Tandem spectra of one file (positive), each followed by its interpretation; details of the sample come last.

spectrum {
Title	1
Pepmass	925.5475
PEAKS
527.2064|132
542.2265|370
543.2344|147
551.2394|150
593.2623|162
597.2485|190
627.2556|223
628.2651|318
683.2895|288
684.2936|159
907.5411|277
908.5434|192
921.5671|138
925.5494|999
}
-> Ion C55H74N4NaO7+, likely [M+Na]+ of C55H74N4O7; structure open. Likely class: Tetrapyrroles and derivatives. This ion alone may not settle the call. Estimated probability 0.86. Eluted at 8.9 min.
Peak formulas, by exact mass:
- 542.2265 = C29H33N3NaO6+
- 543.2344 = C31H36NaO7+
- 551.2394 = C33H36NaO6+
- 593.2623 = C34H38N2NaO6+
- 684.2936 = C41H43NNaO7+
- 908.5434 = C55H73N4NaO6+•
- 925.5494 = C55H74N4NaO7+ precursor

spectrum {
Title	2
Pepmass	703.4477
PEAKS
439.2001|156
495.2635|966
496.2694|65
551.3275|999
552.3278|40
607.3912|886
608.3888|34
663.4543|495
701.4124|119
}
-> Tentative composition C42H65NaO5P+. Estimated probability 0.87. Eluted at 8.5 min.
Peak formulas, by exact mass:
- 439.2001 = C24H33NaO4P+
- 495.2635 = C28H41NaO4P+
- 607.3912 = C38H56O4P+
- 663.4543 = C42H64O4P+

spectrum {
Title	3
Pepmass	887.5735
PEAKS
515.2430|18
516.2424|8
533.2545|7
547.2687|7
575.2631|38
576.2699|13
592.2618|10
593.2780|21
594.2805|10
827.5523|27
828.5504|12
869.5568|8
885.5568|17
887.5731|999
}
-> Mass differences fit C2H4O2 to 827.5523. Formula: undetermined. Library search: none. Eluted at 8.9 min.

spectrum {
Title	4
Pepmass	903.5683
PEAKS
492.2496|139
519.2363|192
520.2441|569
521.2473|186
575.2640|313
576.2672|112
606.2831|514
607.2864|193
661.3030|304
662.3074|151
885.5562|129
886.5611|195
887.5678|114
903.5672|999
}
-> Ion C55H75N4O7+, likely [M+H]+ of C55H74N4O7; structure open. This scan alone may not settle the call. Estimated probability 0.78. Eluted at 8.8 min.
Peak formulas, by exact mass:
- 492.2496 = C28H34N3O5+
- 520.2441 = C29H34N3O6+
- 575.2640 = C35H35N4O4+
- 661.3030 = C39H41N4O6+
- 886.5611 = C55H74N4O6+•
- 903.5672 = C55H75N4O7+ precursor

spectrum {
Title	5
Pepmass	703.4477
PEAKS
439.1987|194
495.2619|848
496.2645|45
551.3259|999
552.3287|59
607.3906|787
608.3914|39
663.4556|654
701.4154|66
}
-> Tentative composition C42H65NaO5P+. Estimated probability 0.87. Eluted at 8.5 min.
Peak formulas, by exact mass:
- 551.3259 = C32H49NaO4P+
- 663.4556 = C42H64O4P+

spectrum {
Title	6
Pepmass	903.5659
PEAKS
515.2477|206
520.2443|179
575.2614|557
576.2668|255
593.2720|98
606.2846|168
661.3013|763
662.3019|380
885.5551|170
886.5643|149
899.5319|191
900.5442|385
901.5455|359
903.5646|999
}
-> Tentative composition C55H75N4O7+. The call may need more than this one scan. Eluted at 8.6 min.

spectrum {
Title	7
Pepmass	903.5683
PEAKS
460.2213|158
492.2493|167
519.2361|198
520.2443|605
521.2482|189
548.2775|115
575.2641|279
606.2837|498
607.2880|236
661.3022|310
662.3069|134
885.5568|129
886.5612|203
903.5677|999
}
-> Tentative composition C55H75N4O7+. The call may need more than this one scan. Estimated probability 0.55. Eluted at 8.8 min.
Peak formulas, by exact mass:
- 460.2213 = C24H32N2O7+•
- 492.2493 = C28H34N3O5+
- 520.2443 = C29H34N3O6+
- 575.2641 = C35H35N4O4+
- 661.3022 = C39H41N4O6+
- 886.5612 = C55H74N4O6+•
- 903.5677 = C55H75N4O7+ precursor

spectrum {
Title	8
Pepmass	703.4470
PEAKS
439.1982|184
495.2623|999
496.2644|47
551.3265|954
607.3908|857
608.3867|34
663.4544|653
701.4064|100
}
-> Tentative composition C42H65NaO5P+. Estimated probability 0.87. Eluted at 8.5 min.
Peak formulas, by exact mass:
- 495.2623 = C28H41NaO4P+
- 551.3265 = C32H49NaO4P+
- 607.3908 = C38H56O4P+
- 663.4544 = C42H64O4P+

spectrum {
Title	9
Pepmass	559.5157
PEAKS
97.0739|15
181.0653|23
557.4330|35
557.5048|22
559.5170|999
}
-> Likely inorganic or metal-containing ion. This scan alone may not settle the call. Estimated probability 0.78. Eluted at 8.8 min.

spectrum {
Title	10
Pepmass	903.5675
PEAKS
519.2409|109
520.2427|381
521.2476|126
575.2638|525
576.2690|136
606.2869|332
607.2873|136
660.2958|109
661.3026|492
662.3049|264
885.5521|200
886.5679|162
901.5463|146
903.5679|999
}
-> Tentative composition C55H75N4O7+. The call may need more than this one scan. Estimated probability 0.53. Eluted at 8.6 min.
Peak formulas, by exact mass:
- 519.2409 = C34H33NO4+•
- 520.2427 = C29H34N3O6+
- 575.2638 = C35H35N4O4+
- 606.2869 = C38H40NO6+
- 660.2958 = C41H42NO7+
- 661.3026 = C39H41N4O6+
- 885.5521 = C55H73N4O6+
- 903.5679 = C55H75N4O7+ precursor

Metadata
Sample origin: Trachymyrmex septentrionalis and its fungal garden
Instrument: impact HD
Sample metadata: material: fungus garden; latitude and longitude as deposited: 34.69 N, 78.62 W; extract: dichloromethane:methanol 2:1; chamber: top
Project: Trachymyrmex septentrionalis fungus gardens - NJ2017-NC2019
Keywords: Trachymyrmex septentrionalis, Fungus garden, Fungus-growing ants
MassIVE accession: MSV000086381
